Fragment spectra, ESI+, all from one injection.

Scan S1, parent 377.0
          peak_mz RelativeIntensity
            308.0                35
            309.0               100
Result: Likely inorganic or metal-containing ion. This scan alone may not settle the call. Elutes at 901 s. Collision energy 35.

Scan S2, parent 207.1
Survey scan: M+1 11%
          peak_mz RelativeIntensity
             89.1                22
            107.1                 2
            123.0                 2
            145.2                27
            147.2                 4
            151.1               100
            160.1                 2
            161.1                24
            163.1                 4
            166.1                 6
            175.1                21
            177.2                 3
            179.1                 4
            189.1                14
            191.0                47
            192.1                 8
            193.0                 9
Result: Best ion formula, uncertain: C11H15N2O2+. Another ion of the same compound would help confirm this. Elutes at 902 s. Collision energy 35.

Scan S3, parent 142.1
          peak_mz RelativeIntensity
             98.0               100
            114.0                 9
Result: Best ion formula, uncertain: C6H12N3O+. This scan alone may not settle the call. Elutes at 902 s. Collision energy 35.

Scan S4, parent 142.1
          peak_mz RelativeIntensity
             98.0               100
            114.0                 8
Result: Best ion formula, uncertain: C6H12N3O+. This scan alone may not settle the call. Elutes at 904 s. Collision energy 35.

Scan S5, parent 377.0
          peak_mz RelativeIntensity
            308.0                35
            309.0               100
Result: Likely inorganic or metal-containing ion. This scan alone may not settle the call. Elutes at 905 s. Collision energy 35.

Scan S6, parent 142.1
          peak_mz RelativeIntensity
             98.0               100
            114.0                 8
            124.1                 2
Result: Best ion formula, uncertain: C6H12N3O+. This scan alone may not settle the call. Elutes at 908 s. Collision energy 35.

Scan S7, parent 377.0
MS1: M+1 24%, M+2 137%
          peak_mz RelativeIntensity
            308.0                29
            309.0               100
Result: Likely inorganic or metal-containing ion. This scan alone may not settle the call. Elutes at 909 s. Collision energy 35.

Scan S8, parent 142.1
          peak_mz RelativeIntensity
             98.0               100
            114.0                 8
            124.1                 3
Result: Best ion formula, uncertain: C6H12N3O+. This scan alone may not settle the call. Elutes at 910 s. Collision energy 35.

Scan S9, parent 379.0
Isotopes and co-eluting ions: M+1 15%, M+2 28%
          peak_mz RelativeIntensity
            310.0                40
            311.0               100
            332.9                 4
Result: Likely inorganic or metal-containing ion. Elutes at 910 s. Collision energy 35.

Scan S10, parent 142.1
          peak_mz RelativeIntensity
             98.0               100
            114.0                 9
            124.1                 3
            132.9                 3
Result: Best ion formula, uncertain: C6H12N3O+. This scan alone may not settle the call. Elutes at 911 s. Collision energy 35.

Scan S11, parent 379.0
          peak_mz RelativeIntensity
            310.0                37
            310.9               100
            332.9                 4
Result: Likely inorganic or metal-containing ion. Elutes at 912 s. Collision energy 35.

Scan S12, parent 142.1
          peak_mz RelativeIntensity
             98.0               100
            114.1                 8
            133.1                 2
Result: Composition C6H12N3O+; not identified further. This scan alone may not settle the call. Elutes at 913 s. Collision energy 35.

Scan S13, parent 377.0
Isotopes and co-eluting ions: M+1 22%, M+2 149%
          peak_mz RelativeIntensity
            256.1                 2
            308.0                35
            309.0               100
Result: Likely inorganic or metal-containing ion. This scan alone may not settle the call. Elutes at 914 s. Collision energy 35.

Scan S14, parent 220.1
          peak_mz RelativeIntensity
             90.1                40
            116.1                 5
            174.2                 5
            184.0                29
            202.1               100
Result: Composition C9H18NO5+; not identified further. This scan alone may not settle the call. Elutes at 915 s. Collision energy 35.
Chance of each structure for C9H17NO5 [M+H]+: Hyacinthacine c4, CC1C(O)C(O)C2C(O)C(O)C(CO)N12: 16%; Hyacinthacine c2, OCC1CC(O)C2C(O)C(O)C(CO)N12: 7%; something else: 77%

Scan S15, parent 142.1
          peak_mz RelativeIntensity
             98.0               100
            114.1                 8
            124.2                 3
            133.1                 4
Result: Composition C6H12N3O+; not identified further. This scan alone may not settle the call. Elutes at 916 s. Collision energy 35.

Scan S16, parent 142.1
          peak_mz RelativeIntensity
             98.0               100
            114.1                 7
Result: Composition C6H12N3O+; not identified further. This scan alone may not settle the call. Elutes at 917 s. Collision energy 35.

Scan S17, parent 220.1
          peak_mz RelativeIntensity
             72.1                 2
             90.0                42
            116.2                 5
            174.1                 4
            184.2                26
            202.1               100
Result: Composition C9H18NO5+; not identified further. This scan alone may not settle the call. Elutes at 919 s. Collision energy 35.

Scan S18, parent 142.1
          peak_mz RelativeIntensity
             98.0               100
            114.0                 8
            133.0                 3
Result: Composition C6H12N3O+; not identified further. This scan alone may not settle the call. Elutes at 919 s. Collision energy 35.

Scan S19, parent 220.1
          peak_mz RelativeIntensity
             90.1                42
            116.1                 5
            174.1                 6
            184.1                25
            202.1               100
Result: Composition C9H18NO5+; not identified further. This scan alone may not settle the call. Elutes at 921 s. Collision energy 35.

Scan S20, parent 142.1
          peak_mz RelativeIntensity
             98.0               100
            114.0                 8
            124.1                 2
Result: Composition C6H12N3O+; not identified further. This scan alone may not settle the call. Elutes at 933 s. Collision energy 35.

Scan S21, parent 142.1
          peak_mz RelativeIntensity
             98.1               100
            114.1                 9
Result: Best ion formula, uncertain: C6H12N3O+. Elutes at 940 s. Collision energy 35.

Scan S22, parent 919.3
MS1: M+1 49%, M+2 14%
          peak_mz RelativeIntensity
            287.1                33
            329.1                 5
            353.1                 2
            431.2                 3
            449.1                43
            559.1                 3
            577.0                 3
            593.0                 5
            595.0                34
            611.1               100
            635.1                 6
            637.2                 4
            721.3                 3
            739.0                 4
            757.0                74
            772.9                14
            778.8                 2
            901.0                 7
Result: Best ion formula, uncertain: C39H51O25+. This scan alone may not settle the call. Elutes at 949 s. Collision energy 35.
Chance of each structure for C39H50O25 [M+H]+: CC1OC(OCC2OC(Oc3c(-c4ccc(O)cc4)oc4cc(OC5OC(CO)C(O)C(O)C5O)cc(O)c4c3=O)C(O)C(OC3OC(CO)C(O)C(O)C3O)C2O)C(O)C(O)C1O: 13%; CC1OC(OCC2OC(OC3C(Oc4c(-c5ccc(O)c(O)c5)oc5cc(OC6OC(C)C(O)C(O)C6O)cc(O)c5c4=O)OC(CO)C(O)C3O)C(O)C(O)C2O)C(O)C(O)C1O: 5%; CC1OC(OCC2OC(Oc3c(-c4ccc(O)cc4)oc4cc(OC5OC(CO)C(O)C(O)C5O)cc(O)c4c3=O)C(O)C(O)C2OC2OC(CO)C(O)C(O)C2O)C(O)C(O)C1O: 3%; something else: 79%

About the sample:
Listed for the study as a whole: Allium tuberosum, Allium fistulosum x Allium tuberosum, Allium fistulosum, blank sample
Acquired on: LTQ-FT (Thermo Fisher Scientific)
Run details: cultivar: Nakamidori; organism: Allium fistulosum x Allium tuberosum; tissue: leaf
Title: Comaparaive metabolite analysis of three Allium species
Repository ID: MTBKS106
